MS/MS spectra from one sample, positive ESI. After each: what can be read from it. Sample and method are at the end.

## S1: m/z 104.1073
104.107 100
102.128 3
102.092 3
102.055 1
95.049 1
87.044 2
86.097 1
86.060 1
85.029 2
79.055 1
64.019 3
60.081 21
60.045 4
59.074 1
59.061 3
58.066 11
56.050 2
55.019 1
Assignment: Mass differences fit C2H6O to 58.066. Main product ions: 60.081 C3H10N+, 58.066 C3H8N+. Tentative composition C5H14NO+. Estimated probability 0.83. Observed at 4.9 min.

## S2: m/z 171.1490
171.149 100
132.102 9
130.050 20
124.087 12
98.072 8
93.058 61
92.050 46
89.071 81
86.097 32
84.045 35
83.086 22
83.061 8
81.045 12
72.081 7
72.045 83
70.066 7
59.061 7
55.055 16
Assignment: Peaks explained: 92.050 C6H6N+, 89.071 C3H9N2O+, 72.045 C3H6NO+. Ion C9H19N2O+, likely [M+H]+ of C9H18N2O; structure open. Estimated probability 0.88. Observed at 4.9 min.
Candidates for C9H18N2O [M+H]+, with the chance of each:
- 3-Cyclohexyl-1,1-dimethylurea, CN(C)C(=O)NC1CCCCC1: 0.35
- other: 0.65

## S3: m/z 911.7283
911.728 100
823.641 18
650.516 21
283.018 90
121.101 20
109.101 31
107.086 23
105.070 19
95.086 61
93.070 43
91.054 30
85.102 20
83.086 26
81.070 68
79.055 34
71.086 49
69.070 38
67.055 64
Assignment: Tentative composition C55H100NaO8+. This ion alone may not settle the call. Estimated probability 0.74. Observed at 4.9 min.

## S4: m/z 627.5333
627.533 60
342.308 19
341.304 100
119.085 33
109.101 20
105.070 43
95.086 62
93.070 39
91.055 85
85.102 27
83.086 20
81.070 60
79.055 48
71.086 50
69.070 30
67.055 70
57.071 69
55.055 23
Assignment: Peaks explained: 95.086 C7H11+, 91.055 C7H7+, 81.070 C6H9+, 71.086 C5H11+, 67.055 C5H7+, 57.071 C4H9+. Tentative composition C41H71O4+. Estimated probability 0.51. Observed at 4.9 min.

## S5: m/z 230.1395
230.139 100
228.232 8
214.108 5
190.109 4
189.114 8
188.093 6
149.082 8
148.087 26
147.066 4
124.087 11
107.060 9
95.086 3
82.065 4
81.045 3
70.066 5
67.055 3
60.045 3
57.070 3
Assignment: Mass differences fit C3H6 to 188.093. Assigned ions: 148.087 C8H10N3+, 124.087 C6H10N3+, 107.060 C6H7N2+. Tentative composition C12H16N5+. Estimated probability 0.57. Observed at 4.9 min.

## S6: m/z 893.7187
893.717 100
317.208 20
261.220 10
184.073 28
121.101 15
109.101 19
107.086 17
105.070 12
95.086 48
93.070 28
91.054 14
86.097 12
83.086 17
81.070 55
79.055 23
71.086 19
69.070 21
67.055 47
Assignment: Small ions: 95.086 C7H11+, 81.070 C6H9+, 67.055 C5H7+. Observed at 4.9 min.

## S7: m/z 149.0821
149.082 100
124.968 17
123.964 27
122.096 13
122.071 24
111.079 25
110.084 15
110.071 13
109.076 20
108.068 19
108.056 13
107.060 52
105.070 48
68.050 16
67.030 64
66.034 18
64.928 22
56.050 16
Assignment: Mass differences fit HCN to 122.071. Fragment formulas: 122.071 C6H8N3+, 107.060 C6H7N2+, 67.030 C3H3N2+. Tentative composition C7H9N4+. Estimated probability 0.80. Observed at 4.9 min.
Candidates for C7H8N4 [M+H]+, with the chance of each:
- (4,6-Dimethylpyrimidin-2-yl)cyanamide, Cc1cc(C)nc(NC#N)n1: 0.08
- 5,7-dimethyl-[1,2,4]triazolo[1,5-a]pyrimidine, Cc1cc(C)n2ncnc2n1: 0.03
- (2,6-dimethylpyrimidin-4-yl)cyanamide, Cc1cc(NC#N)nc(C)n1: 0.03
- other: 0.86

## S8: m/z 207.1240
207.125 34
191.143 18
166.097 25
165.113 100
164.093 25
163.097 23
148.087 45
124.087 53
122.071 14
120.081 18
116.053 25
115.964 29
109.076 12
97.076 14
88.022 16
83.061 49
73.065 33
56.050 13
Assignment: Mass differences fit C2H2O to 165.113. Tentative composition C10H15N4O+. This scan alone may not settle the call. Estimated probability 0.87. Observed at 4.8 min.

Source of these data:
MS platform: Q Exactive Plus
Study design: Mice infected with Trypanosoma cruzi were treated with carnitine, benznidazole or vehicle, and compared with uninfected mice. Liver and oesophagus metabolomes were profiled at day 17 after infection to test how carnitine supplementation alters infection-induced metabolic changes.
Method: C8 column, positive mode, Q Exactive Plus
Run type: pooled QC
Study: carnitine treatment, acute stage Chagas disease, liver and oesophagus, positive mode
